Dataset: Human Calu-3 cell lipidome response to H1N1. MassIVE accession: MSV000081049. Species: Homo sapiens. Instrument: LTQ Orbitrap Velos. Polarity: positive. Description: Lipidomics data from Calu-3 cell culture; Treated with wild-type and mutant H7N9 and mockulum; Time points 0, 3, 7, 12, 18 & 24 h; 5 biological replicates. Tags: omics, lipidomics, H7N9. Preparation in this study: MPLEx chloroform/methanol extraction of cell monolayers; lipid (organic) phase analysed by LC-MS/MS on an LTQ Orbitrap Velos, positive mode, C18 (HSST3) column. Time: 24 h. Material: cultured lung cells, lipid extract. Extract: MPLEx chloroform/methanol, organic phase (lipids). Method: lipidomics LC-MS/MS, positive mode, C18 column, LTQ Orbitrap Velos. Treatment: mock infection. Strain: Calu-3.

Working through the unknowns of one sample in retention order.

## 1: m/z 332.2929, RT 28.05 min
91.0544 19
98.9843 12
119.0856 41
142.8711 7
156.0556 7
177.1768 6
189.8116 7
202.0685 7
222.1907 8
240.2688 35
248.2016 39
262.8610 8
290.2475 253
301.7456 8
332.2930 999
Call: Best ion formula, uncertain: C22H38NO+. (p = 0.67).
Peaks: 332.2930 C22H38NO+ precursor | 290.2475 C19H32NO+ (C3H6 lost) | 248.2016 C16H26NO+ (C6H12 lost) | 240.2688 C16H34N+ (C6H4O lost) | 119.0856 C9H11+ | 91.0544 C7H7+

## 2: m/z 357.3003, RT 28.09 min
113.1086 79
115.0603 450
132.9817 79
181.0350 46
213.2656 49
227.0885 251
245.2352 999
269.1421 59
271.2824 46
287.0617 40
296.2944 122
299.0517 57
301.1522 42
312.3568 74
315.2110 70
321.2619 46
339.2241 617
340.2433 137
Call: The ion is C21H41O4+. A better scan would help confirm this. Some main peaks are unassigned, so the spectrum may be mixed.

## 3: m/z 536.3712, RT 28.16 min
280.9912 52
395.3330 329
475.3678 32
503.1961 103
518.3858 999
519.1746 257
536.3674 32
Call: The ion is C27H55NO7P+. A better scan would help confirm this. Some main peaks are unassigned, so the spectrum may be mixed.

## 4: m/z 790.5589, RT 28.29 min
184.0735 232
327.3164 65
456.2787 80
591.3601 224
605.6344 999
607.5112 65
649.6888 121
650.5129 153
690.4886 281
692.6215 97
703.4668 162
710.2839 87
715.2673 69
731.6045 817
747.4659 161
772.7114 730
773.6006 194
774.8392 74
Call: Best ion formula, uncertain: C42H81NO10P+. Some main peaks are unassigned, so the spectrum may be mixed.

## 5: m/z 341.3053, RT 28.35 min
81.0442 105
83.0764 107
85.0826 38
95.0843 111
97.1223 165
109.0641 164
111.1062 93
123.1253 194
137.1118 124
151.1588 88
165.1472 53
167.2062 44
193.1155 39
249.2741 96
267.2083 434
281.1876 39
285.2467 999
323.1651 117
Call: The ion is C21H41O3+. A better scan would help confirm this.

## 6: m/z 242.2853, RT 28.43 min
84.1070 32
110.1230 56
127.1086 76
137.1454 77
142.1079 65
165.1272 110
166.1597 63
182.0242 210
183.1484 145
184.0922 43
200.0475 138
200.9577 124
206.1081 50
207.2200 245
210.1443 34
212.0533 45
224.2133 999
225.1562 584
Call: Best ion formula, uncertain: C16H36N+. A better scan would help confirm this. Some main peaks are unassigned, so the spectrum may be mixed.

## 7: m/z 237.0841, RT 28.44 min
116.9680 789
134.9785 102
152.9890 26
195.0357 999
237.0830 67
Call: Probably not a sample metabolite as such: calcium adduct ion, CaC8H21O3S+. (p = 0.93)

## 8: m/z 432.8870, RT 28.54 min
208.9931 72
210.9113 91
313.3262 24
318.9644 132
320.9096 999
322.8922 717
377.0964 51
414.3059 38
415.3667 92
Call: Likely inorganic or metal-containing ion. A better scan would help confirm this. (p = 0.78)

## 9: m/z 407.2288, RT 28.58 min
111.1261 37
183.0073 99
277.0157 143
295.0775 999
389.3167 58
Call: The ion is C20H39O4S2+. A better scan would help confirm this. Some main peaks are unassigned, so the spectrum may be mixed.

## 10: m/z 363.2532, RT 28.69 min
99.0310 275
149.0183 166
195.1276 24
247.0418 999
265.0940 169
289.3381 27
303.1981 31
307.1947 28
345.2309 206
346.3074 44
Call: Best ion formula, uncertain: C22H35O4+. A better scan would help confirm this. Some main peaks are unassigned, so the spectrum may be mixed.

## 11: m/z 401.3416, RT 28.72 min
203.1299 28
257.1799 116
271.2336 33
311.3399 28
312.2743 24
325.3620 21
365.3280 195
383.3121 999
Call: The ion is C27H45O2+. A better scan would help confirm this. Some main peaks are unassigned, so the spectrum may be mixed.

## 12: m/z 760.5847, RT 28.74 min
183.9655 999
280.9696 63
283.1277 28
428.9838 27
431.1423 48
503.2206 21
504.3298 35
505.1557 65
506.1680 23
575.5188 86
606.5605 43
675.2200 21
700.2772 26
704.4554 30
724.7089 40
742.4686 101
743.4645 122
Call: Best ion formula, uncertain: C42H83NO8P+. A better scan would help confirm this.

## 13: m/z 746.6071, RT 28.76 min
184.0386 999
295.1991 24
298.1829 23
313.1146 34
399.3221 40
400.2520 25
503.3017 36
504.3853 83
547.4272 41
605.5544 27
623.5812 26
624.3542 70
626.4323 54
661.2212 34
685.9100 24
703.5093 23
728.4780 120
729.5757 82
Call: Best ion formula, uncertain: C42H85NO7P+. A better scan would help confirm this.

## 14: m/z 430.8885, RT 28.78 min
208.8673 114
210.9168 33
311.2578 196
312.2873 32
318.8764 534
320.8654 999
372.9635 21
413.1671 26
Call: Likely inorganic or metal-containing ion. A better scan would help confirm this. (p = 0.78)

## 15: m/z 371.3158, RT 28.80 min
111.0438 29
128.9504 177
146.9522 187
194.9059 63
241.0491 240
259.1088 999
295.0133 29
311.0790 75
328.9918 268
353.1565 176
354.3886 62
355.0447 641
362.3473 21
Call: The ion is C22H43O4+. A better scan would help confirm this. Some main peaks are unassigned, so the spectrum may be mixed.
